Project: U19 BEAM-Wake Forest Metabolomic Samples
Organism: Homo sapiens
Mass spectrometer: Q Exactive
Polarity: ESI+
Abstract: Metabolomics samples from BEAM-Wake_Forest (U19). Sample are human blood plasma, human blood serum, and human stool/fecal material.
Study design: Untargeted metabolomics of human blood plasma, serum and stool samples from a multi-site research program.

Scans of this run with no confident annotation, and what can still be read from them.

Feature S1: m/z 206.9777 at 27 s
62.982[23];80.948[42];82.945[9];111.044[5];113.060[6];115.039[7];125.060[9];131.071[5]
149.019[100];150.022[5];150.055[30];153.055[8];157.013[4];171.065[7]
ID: Formula: undetermined. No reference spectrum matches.

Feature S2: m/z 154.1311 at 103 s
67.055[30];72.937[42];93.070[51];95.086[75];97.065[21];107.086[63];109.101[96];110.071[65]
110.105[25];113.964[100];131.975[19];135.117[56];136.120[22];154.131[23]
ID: Formula: undetermined. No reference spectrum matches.

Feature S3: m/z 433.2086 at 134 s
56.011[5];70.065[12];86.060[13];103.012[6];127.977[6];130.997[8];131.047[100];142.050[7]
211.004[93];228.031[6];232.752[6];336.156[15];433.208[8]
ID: Small ions: 142.050 C6H8NO3+, 86.060 C4H8NO+, 70.065 C4H8N+. Formula: undetermined. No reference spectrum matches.
